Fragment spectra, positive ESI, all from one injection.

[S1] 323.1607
VS (> 60 %):
136.0759 [C8H10NO+]; 164.0702 [C9H10NO2+]
S (25–60 %):
151.1118 [C10H15O+]
M (5–25 %):
84.0793; 120.0808 [C8H10N+]; 124.0770; 126.0914 [C7H12NO+]; 129.1035 [C6H13N2O+]; 133.0972 [C5H13N2O2+]; 137.0591 [C8H9O2+]; 137.0786; 144.0822; 159.0961; 165.0715; 182.0823 [C9H12NO3+]; 195.0326; 195.1149; 227.0730
ID: Likely formula C16H22N2O5 ([M+H]+, ion C16H23N2O5+). This scan alone may not settle the call. (p = 0.76). Eluted at 2.0 min.

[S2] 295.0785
VS (> 60 %):
126.0223 [C2H8NO3S+]
S (25–60 %):
108.0108 [C2H6NO2S+]; 120.0806 [C8H10N+]; 212.0047 [C5H10NO4S2+ loss of C5H9N]
M (5–25 %):
86.0962 [C5H12N+]; 91.0553 [C7H7+]; 103.0594; 112.0211 [C5H6NS+]; 113.0293; 128.0201; 129.0667 [C5H9N2O2+]; 136.0748 [C8H10NO+]; 142.0684 [C7H12NS+]; 143.0701; 184.0060 [C7H6NO3S+]; 193.9946 [C5H8NO3S2+]; 214.0025; 295.0767 [precursor]
ID: Likely formula C10H18N2O4S2 ([M+H]+, ion C10H19N2O4S2+). (p = 0.76). Eluted at 1.9 min.
Structure candidates for C10H18N2O4S2 [M+H]+, most likely first: CCC(C)C1=NC(C(=O)NCCS(=O)(=O)O)CS1 (0.48) | none of these (0.52)

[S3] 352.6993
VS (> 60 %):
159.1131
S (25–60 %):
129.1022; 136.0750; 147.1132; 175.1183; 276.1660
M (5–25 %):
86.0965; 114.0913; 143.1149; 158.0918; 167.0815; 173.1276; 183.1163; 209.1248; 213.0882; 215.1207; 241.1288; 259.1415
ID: Small ions: 86.0965 C5H12N+. Often a marker: 86.0965 (leucine or isoleucine immonium); isomers are possible. Eluted at 1.8 min.

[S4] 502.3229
VS (> 60 %):
120.0816 [C8H10N+]; 143.1179 [C7H15N2O+]; 171.1140 [C8H15N2O2+]
S (25–60 %):
86.0963 [C5H12N+]; 185.1644 [C10H21N2O+]; 213.1592 [C11H21N2O2+]; 225.1586; 229.1552 [C11H21N2O3+]; 233.1515 [C13H19N3O+•]; 270.1799 [C13H24N3O3+]
M (5–25 %):
130.0889; 148.0418; 156.0778 [C6H10N3O2+]; 159.1136 [C7H15N2O2+]; 181.0954; 201.1242 [C9H17N2O3+]; 206.1169 [C12H16NO2+]; 213.0895 [C12H11N3O+•]
ID: Tentative composition C23H44N5O7+. This scan alone may not settle the call. (p = 0.73). Eluted at 1.9 min.

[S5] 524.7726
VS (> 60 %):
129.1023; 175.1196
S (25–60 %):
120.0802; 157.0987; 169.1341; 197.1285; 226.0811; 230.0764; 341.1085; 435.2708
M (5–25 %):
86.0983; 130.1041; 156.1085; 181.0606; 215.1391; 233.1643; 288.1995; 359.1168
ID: No annotation. Eluted at 2.0 min.

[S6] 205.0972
VS (> 60 %):
118.0651 [C8H8N+ loss of C3H5NO2]; 143.0726 [C10H9N+•]
S (25–60 %):
115.0534 [C9H7+ loss of C2H6N2O2]; 132.0804 [C9H10N+ loss of C2H3NO2]; 144.0807 [C10H10N+ loss of CH3NO2]; 146.0614
M (5–25 %):
89.0389 [C7H5+]; 91.0544 [C7H7+]; 98.9719; 116.0621; 117.0597; 130.0644 [C9H8N+ loss of C2H5NO2]; 142.0624; 145.0895; 147.0626; 159.0916 [C10H11N2+ loss of CH2O2]; 170.0614; 188.0702 [C11H10NO2+ loss of NH3]
ID: [M+H]+ of C11H12N2O2; best candidate, uncertain: Tryptophan, NC(Cc1c[nH]c2ccccc12)C(=O)O. Likely class: Indoles and derivatives. (p = 0.70). Eluted at 1.1 min.
Structure candidates for C11H12N2O2 [M+H]+, most likely first: Tryptophan, NC(Cc1c[nH]c2ccccc12)C(=O)O (0.70) | none of these (0.30)

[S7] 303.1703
VS (> 60 %):
180.1018 [C10H14NO2+]
M (5–25 %):
81.0683; 96.0818 [C6H10N+]; 105.0696 [C8H9+]; 117.0764; 120.0790; 121.0872; 124.0505; 124.0772; 131.0822 [C5H11N2O2+]; 134.0963 [C9H12N+]; 136.0785; 136.1170; 138.0929; 162.0928; 181.1068; 185.1725; 239.1789
ID: Likely formula C17H22N2O3 ([M+H]+, ion C17H23N2O3+). This scan alone may not settle the call. (p = 0.77). Eluted at 2.0 min.

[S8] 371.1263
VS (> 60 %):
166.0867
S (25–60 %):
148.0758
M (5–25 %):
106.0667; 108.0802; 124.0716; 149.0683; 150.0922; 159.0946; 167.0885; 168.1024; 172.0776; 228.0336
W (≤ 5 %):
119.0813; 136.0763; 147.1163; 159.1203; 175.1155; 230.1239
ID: Candidate ion formulas, none certain: C16H23N2O6S+ (score 0.19, explains 85%). Small ions: 150.0922 C9H12NO+, 108.0802 C7H10N+. Eluted at 2.0 min.

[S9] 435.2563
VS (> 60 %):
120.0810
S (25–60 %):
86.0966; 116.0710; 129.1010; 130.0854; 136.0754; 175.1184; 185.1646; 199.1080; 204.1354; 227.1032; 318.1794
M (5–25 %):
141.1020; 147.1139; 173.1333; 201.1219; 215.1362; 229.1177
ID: Small ions: 173.1333 C13H17+, 120.0810 C8H10N+, 116.0710 C5H10NO2+, 86.0966 C5H12N+. Often a marker: 120.0810 (phenylalanine immonium), 86.0966 (leucine or isoleucine immonium); isomers are possible. Eluted at 1.9 min.

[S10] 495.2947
VS (> 60 %):
495.2933 [precursor]
S (25–60 %):
466.2661
M (5–25 %):
100.0768 [C5H10NO+]; 112.1119 [C7H14N+]; 120.0801 [C8H10N+]; 130.0540; 136.0734; 155.1173 [C8H15N2O+]; 213.0892 [C12H11N3O+•]; 225.0890 [C13H11N3O+•]; 253.0858 [C16H13O3+]; 263.1379 [C14H19N2O3+]; 265.0869 [C17H13O3+]; 350.1758 [C22H24NO3+]; 421.2131 [C25H29N2O4+ loss of C3H10N2]; 452.2506; 453.2520 [C25H33N4O4+ loss of C3H6]; 478.2702 [C28H36N3O4+ loss of NH3]
ID: Likely formula C28H38N4O4 ([M+H]+, ion C28H39N4O4+). This scan alone may not settle the call. (p = 0.87). Eluted at 2.0 min.

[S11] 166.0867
VS (> 60 %):
103.0541 [C8H7+ loss of CH5NO2]; 120.0805 [C8H10N+ loss of CH2O2]
M (5–25 %):
77.0394 [C6H5+ loss of C3H7NO2]; 91.0539 [C7H7+ loss of C2H5NO2]; 93.0682; 104.0573; 118.0665; 121.0837
W (≤ 5 %):
92.0390; 94.0666; 102.0465; 119.0734
ID: [M+H]+ of C9H11NO2; a weak lead is Phenylalanine, NC(Cc1ccccc1)C(=O)O or something close to it. (p = 0.53). Eluted at 0.6 min.
Structure candidates for C9H11NO2 [M+H]+, most likely first: Phenylalanine, NC(Cc1ccccc1)C(=O)O (0.35) | none of these (0.65)

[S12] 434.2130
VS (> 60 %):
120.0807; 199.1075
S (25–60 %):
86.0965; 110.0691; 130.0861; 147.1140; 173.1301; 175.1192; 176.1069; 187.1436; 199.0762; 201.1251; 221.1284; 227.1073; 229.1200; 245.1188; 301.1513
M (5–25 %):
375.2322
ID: Small ions: 120.0807 C8H10N+, 86.0965 C5H12N+. Often a marker: 120.0807 (phenylalanine immonium), 86.0965 (leucine or isoleucine immonium); isomers are possible. Eluted at 1.9 min.

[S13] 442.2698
VS (> 60 %):
206.1185 [C12H16NO2+]
M (5–25 %):
107.0494 [C7H7O+]; 205.1339 [C12H17N2O+]; 207.1213; 220.1333 [C13H18NO2+]; 276.2073 [C16H26N3O+]; 277.1915 [C16H25N2O2+]; 294.2166 [C16H28N3O2+]; 425.2433 [C25H33N2O4+ loss of NH3]; 442.2687 [precursor]
W (≤ 5 %):
149.0598 [C9H9O2+]
ID: Likely formula C25H35N3O4 ([M+H]+, ion C25H36N3O4+). Likely class: Phenols. (p = 0.88). Eluted at 1.9 min.
Structure candidates for C25H35N3O4 [M+H]+, most likely first: NCCCCN(CCCNC(=O)CCc1ccc(O)cc1)C(=O)CCc1ccc(O)cc1 (in silico) (0.11) | O=C(CCc1ccc(O)cc1)NCCCCNCCCNC(=O)CCc1ccc(O)cc1 (in silico) (0.05) | none of these (0.84)

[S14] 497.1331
VS (> 60 %):
130.0501 [C5H8NO3+]; 148.0396 [C8H6NO2+]
S (25–60 %):
172.0604 [C7H10NO4+]; 247.0748; 275.0702
M (5–25 %):
120.0444 [C7H6NO+]; 142.0316 [C6H8NOS+]; 149.0421; 162.0225 [C5H8NO3S+]; 170.0278 [C7H8NO2S+]; 179.0482; 189.0327; 215.0492; 229.0637; 233.0591; 245.0591; 257.0575; 282.0922
ID: Likely formula C20H24N4O9S ([M+H]+, ion C20H25N4O9S+). Likely class: Carboxylic acids and derivatives. (p = 0.80). Eluted at 1.9 min.
Structure candidates for C20H24N4O9S [M+H]+, most likely first: CC(=O)NC(CCC(=O)NC(CSC(=O)c1ccccc1NC=O)C(=O)NCC(=O)O)C(=O)O (in silico) (0.10) | none of these (0.90)

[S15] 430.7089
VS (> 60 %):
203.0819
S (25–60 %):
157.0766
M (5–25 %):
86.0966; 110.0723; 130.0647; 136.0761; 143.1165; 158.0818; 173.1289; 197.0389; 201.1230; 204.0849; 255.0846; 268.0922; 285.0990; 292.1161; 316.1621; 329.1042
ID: Small ions: 130.0647 C9H8N+, 86.0966 C5H12N+. Eluted at 2.0 min.

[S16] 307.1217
VS (> 60 %):
122.0712 [C6H8N3+]; 164.0824 [C8H10N3O+]
S (25–60 %):
123.0740; 139.0028; 144.0487 [C6H10NOS+]; 155.0332; 183.0300
M (5–25 %):
110.0727; 129.1008; 144.0243; 157.0138; 157.0480; 159.0367; 160.0393 [C9H6NO2+]; 170.0618 [C6H10N4S+•]; 207.0756; 229.0692; 260.1438
ID: Tentative composition C14H19N4O2S+. (p = 0.56). Eluted at 0.6 min.
Structure candidates for C14H19N4O2S [M]+, most likely first: CC(=O)Nc1ccc(C[n+]2csc(CCO)c2C)c(N)n1 (0.09) | CC(=O)OCCc1sc[n+](Cc2cnc(C)nc2N)c1C (0.05) | none of these (0.86)

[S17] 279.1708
VS (> 60 %):
120.0808 [C8H10N+]
M (5–25 %):
84.0803 [C5H10N+]; 91.0525; 93.0672; 103.0560; 110.0705; 121.0852; 141.0696 [C11H9+]; 146.0621; 153.0657 [C7H9N2O2+]; 159.0918 [C10H11N2+]; 169.0933; 207.1244; 217.0917; 219.0598; 234.1229; 246.1632; 263.0201
ID: Likely formula C15H22N2O3 ([M+H]+, ion C15H23N2O3+). (p = 0.85). Eluted at 2.0 min.

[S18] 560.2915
VS (> 60 %):
217.1193 [C9H17N2O4+]; 231.0971 [C9H15N2O5+]
S (25–60 %):
203.1038 [C8H15N2O4+]
M (5–25 %):
86.0975 [C5H12N+]; 129.1013; 136.0772; 147.1129 [C6H15N2O2+]; 155.0784; 168.0649 [C8H10NO3+]; 173.1296 [C8H17N2O2+]; 185.0925 [C8H13N2O3+]; 200.1043; 201.1256 [C12H15N3+•]; 204.1070; 217.0821 [C8H13N2O5+]; 218.1180 [C13H16NO2+]; 244.1292 [C10H18N3O4+]; 330.2051
ID: Likely formula C24H41N5O10 ([M+H]+, ion C24H42N5O10+). This scan alone may not settle the call. (p = 0.92). Eluted at 1.8 min.
Structure candidates for C24H41N5O10 [M+H]+, most likely first: CCC(C)C(NC(=O)C(CCC(=O)O)NC(=O)C(N)C(C)O)C(=O)N1CCCC1C(=O)NC(C(=O)O)C(C)O (in silico) (0.11) | CC(C)CC(NC(=O)C(CCC(=O)O)NC(=O)C(N)C(C)O)C(=O)N1CCCC1C(=O)NC(C(=O)O)C(C)O (in silico) (0.07) | none of these (0.82)

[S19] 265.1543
VS (> 60 %):
120.0807 [C8H10N+]
S (25–60 %):
103.0519
M (5–25 %):
91.0529; 92.0524; 108.0298; 112.0952; 116.0720; 121.0824; 130.0670; 131.0744; 132.0444 [C8H6NO+]; 136.0787; 156.1012 [C8H14NO2+]; 165.0842; 175.0858 [C10H11N2O+ loss of C4H10O2]; 175.1191; 176.1197; 228.0445
ID: Likely formula C14H20N2O3 ([M+H]+, ion C14H21N2O3+). This scan alone may not settle the call. (p = 0.79). Eluted at 1.8 min.
Structure candidates for C14H20N2O3 [M+H]+, most likely first: Valylphenylalanine, CC(C)C(N)C(=O)NC(Cc1ccccc1)C(=O)O (0.06) | 2-(5-aminopentanoylamino)-3-phenylpropanoic acid, NCCCCC(=O)NC(Cc1ccccc1)C(=O)O (0.05) | Phenylalanylvaline, CC(C)C(NC(=O)C(N)Cc1ccccc1)C(=O)O (0.04) | 2-[3-(ethylamino)propanoylamino]-3-phenylpropanoic acid, CCNCCC(=O)NC(Cc1ccccc1)C(=O)O (0.03) | none of these (0.82)

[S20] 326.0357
VS (> 60 %):
233.0362 [C9H7N5OS+•]; 246.0444 [C10H8N5OS+ loss of CH4O2S]; 279.9955 [C9H6N5O2S2+ loss of C2H6O]
S (25–60 %):
232.0300; 234.0384; 260.0208; 261.0298 [C10H7N5O2S+•]; 264.0026; 295.0177 [C10H9N5O2S2+•]; 326.0377 [precursor]
M (5–25 %):
147.1157; 247.0462; 249.0321; 262.0367; 265.0085; 276.0019 [C10H6N5OS2+ loss of CH6O2]; 296.0195; 308.0210
ID: [M+H]+ of C11H11N5O3S2, probably Urothion, CSc1c(C(O)CO)sc2nc3nc(N)[nH]c(=O)c3nc12. (p = 0.75). Eluted at 1.6 min.
Structure candidates for C11H11N5O3S2 [M+H]+, most likely first: Urothion, CSc1c(C(O)CO)sc2nc3nc(N)[nH]c(=O)c3nc12 (0.75) | none of these (0.25)

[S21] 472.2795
VS (> 60 %):
206.1178 [C12H16NO2+]; 236.1282 [C13H18NO3+]
S (25–60 %):
472.2797 [precursor]
M (5–25 %):
107.0491 [C7H7O+]; 120.0798 [C8H10N+]; 137.0591 [C8H9O2+]; 159.0916 [C10H11N2+]; 205.1331 [C12H17N2O+]; 207.1202; 235.1449 [C13H19N2O2+]; 237.1317; 250.1444 [C14H20NO3+]; 276.2084; 277.1915 [C16H25N2O2+]; 294.2163 [C16H28N3O2+]; 307.2044; 324.2257; 455.2538 [C26H35N2O5+ loss of NH3]
ID: Tentative composition C26H38N3O5+. (p = 0.64). Eluted at 2.0 min.
Structure candidates for C26H37N3O5 [M+H]+, most likely first: COc1cc(CCC(=O)NCCCN(CCCCN)C(=O)CCc2ccc(O)cc2)ccc1O (in silico) (0.07) | COc1cc(CCC(=O)NCCCCNCCCNC(=O)CCc2ccc(O)cc2)ccc1O (in silico) (0.03) | none of these (0.90)

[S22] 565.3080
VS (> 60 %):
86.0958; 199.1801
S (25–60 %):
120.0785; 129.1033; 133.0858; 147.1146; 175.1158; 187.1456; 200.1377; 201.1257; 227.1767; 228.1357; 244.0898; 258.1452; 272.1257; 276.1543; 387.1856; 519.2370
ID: Small ions: 129.1033 C6H13N2O+, 86.0958 C5H12N+. Often a marker: 86.0958 (leucine or isoleucine immonium); isomers are possible. Eluted at 2.0 min.

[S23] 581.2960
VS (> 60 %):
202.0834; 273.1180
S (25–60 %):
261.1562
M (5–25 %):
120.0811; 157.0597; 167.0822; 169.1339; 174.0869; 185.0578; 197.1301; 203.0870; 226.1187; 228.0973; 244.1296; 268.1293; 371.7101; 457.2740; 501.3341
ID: Small ions: 120.0811 C8H10N+. Eluted at 1.8 min.

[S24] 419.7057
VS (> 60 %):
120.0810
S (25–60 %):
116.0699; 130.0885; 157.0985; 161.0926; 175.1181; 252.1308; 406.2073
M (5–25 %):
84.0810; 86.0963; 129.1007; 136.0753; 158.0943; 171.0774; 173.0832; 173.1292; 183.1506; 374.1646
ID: Small ions: 120.0810 C8H10N+, 116.0699 C5H10NO2+, 86.0963 C5H12N+, 84.0810 C5H10N+. Often a marker: 120.0810 (phenylalanine immonium), 86.0963 (leucine or isoleucine immonium); isomers are possible. Eluted at 1.7 min.

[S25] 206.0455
VS (> 60 %):
132.0446 [C8H6NO+ loss of C2H2O3]
S (25–60 %):
178.0503 [C9H8NO3+ loss of CO]
M (5–25 %):
82.0422; 84.0840; 95.0621; 104.0463; 117.0572; 117.0723; 118.0646 [C8H8N+ loss of C2O4]; 130.1005; 133.0456; 142.0667; 143.0675; 160.0398 [C9H6NO2+ loss of CH2O2]; 179.0541
W (≤ 5 %):
83.9982; 93.0714; 159.0961
ID: Likely formula C10H7NO4 ([M+H]+, ion C10H8NO4+). This scan alone may not settle the call. (p = 0.84). Eluted at 1.5 min.
Structure candidates for C10H7NO4 [M+H]+, most likely first: xanthurenic acid, O=C(O)c1cc(O)c2cccc(O)c2n1 (0.19) | none of these (0.81)

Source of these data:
Organism or sample type: Mus musculus
Mass spectrometer: impact
Genotype: ApoE knockout
Material: feces
Data set: ApoE-Knockout Mice Hypoxia Antibiotics
